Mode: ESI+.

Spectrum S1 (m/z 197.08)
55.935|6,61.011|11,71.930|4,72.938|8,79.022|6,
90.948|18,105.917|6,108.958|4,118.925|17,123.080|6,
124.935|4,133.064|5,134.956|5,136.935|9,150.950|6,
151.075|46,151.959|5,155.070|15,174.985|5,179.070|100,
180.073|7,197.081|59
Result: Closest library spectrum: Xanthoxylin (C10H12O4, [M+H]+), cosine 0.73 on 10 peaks; too weak to name it. Elutes at 1.8 min.

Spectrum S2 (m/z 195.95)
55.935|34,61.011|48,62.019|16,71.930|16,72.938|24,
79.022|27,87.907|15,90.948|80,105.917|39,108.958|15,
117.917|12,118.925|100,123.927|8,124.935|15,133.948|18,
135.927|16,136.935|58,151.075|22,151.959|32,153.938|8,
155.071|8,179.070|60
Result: Likely inorganic or metal-containing ion. Elutes at 1.9 min.

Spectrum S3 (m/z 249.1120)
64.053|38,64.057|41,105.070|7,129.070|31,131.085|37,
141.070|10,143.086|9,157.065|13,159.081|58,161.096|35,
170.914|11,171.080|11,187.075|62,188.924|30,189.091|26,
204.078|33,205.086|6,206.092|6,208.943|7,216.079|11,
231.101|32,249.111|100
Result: Low-mass fragments fit 143.086 C11H11+, 141.070 C11H9+, 131.085 C10H11+, 129.070 C10H9+, 105.070 C8H9+. Elutes at 1.9 min.

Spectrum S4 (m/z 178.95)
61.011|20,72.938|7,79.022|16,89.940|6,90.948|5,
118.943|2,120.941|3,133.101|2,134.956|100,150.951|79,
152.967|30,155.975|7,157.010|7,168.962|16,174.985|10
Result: Likely inorganic or metal-containing ion. Elutes at 1.8 min.

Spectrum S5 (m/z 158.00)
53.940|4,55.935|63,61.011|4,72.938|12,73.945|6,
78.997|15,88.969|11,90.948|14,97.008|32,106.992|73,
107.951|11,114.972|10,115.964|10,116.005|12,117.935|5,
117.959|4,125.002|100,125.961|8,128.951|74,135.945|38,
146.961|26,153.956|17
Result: Likely inorganic or metal-containing ion. Elutes at 1.8 min.

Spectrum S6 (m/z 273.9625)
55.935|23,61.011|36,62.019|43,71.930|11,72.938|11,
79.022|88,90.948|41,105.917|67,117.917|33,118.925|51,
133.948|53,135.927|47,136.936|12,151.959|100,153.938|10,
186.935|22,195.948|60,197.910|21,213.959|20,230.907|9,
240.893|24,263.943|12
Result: Likely inorganic or metal-containing ion. Elutes at 1.8 min.

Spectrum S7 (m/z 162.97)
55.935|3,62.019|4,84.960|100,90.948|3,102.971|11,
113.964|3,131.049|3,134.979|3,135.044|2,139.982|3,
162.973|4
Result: Likely inorganic or metal-containing ion. Elutes at 1.8 min.

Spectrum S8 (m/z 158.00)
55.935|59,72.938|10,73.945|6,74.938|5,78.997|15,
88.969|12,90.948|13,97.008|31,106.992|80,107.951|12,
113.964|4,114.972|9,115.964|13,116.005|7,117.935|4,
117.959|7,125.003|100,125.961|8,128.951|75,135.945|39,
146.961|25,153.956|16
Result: Likely inorganic or metal-containing ion. Elutes at 1.9 min.

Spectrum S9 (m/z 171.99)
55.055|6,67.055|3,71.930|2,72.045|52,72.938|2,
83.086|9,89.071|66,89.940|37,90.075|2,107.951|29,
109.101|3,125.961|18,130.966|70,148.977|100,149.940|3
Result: Likely inorganic or metal-containing ion. Elutes at 1.8 min.

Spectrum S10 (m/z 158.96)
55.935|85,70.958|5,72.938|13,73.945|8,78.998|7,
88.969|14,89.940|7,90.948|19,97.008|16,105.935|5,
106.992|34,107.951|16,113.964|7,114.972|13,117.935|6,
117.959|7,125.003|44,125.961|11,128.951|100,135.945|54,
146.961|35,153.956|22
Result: Likely inorganic or metal-containing ion. Elutes at 1.9 min.

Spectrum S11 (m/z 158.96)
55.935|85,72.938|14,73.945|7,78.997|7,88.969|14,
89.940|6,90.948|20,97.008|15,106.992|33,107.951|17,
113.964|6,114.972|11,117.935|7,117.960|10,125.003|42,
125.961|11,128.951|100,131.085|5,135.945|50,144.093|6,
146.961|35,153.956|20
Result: Likely inorganic or metal-containing ion. Elutes at 1.9 min.

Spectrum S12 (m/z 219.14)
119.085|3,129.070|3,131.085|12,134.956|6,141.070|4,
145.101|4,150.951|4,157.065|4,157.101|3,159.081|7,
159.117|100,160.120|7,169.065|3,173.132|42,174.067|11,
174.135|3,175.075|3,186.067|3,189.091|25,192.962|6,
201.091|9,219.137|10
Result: No confident match or formula. Elutes at 2.0 min.

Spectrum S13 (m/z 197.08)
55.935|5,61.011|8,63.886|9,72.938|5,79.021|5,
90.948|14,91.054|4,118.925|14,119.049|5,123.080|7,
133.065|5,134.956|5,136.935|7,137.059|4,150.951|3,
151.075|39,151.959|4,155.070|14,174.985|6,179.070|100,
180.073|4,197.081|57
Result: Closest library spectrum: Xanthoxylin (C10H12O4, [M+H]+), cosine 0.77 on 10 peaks; too weak to name it. Elutes at 1.9 min.

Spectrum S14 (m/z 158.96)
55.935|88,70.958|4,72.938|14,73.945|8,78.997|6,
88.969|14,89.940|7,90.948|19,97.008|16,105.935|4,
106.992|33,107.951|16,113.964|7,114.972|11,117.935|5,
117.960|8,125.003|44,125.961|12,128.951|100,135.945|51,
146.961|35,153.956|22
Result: Likely inorganic or metal-containing ion. Elutes at 1.8 min.

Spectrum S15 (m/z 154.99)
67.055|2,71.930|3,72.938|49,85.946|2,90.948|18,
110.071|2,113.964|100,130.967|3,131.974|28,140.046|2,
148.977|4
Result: Likely inorganic or metal-containing ion. Elutes at 1.9 min.

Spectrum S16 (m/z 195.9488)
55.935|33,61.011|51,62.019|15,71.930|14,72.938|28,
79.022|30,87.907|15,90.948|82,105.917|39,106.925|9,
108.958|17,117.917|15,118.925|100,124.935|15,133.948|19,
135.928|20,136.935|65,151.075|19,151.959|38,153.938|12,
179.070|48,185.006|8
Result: Likely inorganic or metal-containing ion. Elutes at 1.8 min.

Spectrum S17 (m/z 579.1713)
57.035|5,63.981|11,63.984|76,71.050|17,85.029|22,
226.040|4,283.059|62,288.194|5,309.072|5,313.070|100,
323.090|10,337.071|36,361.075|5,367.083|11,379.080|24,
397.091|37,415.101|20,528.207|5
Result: Low-mass fragments fit 85.029 C4H5O2+, 71.050 C4H7O+. Elutes at 1.9 min.

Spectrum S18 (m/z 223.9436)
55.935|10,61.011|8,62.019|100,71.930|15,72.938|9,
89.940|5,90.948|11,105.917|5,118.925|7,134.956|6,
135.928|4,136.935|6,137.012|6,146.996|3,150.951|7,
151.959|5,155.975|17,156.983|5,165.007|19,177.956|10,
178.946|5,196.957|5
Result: Likely inorganic or metal-containing ion. Elutes at 1.8 min.

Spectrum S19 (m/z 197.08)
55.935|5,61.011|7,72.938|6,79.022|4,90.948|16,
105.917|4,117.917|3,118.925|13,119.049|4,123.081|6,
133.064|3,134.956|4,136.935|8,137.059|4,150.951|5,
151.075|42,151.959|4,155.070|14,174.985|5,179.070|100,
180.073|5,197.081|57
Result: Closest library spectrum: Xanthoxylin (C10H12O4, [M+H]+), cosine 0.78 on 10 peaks; too weak to name it. Elutes at 1.8 min.

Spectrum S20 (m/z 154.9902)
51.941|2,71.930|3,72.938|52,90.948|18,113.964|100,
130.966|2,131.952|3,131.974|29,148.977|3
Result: Likely inorganic or metal-containing ion. Elutes at 1.8 min.

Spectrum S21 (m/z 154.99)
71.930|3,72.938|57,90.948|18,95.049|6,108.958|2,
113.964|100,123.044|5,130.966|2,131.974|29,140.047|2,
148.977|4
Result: Likely inorganic or metal-containing ion. Elutes at 2.0 min.

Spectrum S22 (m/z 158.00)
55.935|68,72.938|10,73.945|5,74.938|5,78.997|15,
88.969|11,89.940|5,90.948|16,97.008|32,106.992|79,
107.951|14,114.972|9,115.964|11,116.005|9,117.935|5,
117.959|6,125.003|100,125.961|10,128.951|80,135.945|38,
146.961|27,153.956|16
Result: Likely inorganic or metal-containing ion. Elutes at 1.8 min.

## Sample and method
Organism or sample type: Euphorbiaceae
Acquired on: Q-Exactive Plus
Preparation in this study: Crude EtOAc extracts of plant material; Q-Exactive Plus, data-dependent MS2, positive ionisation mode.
Extract: ethyl acetate
Material: plant crude extract
Setting: New Caledonia
Method: Q-Exactive Plus, ddMS2, positive mode
Title: New Caledonian Euphorbiaceae part1
